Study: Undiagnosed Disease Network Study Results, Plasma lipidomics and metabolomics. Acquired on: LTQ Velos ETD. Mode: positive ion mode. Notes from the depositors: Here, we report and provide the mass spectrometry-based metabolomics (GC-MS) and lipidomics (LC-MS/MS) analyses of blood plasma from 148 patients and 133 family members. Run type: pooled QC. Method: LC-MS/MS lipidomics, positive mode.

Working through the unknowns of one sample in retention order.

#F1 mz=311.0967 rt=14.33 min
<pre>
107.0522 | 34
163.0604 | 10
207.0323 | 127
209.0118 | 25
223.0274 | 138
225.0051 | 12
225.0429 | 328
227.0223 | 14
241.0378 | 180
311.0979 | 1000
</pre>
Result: Likely siloxane background ion.

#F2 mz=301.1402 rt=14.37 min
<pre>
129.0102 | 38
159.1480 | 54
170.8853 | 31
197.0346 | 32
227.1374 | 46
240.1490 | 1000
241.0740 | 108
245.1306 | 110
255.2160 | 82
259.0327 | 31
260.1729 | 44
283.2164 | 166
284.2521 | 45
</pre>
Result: Tentative composition C16H22NaO4+. A better scan would help confirm this.
Possible structures for C16H22O4 [M+Na]+ (probability): 0.20 Dibutyl phthalate, CCCCOC(=O)c1ccccc1C(=O)OCCCC; 0.03 Diisobutyl phthalate, CC(C)COC(=O)c1ccccc1C(=O)OCC(C)C; 0.77 not listed
Peak assignments: m/z 240.1490 C15H21NaO+•

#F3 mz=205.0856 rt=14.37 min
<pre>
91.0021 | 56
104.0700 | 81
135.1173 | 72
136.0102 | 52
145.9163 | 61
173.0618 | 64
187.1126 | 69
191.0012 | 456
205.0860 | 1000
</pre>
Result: Tentative composition C12H13O3+. A better scan would help confirm this.
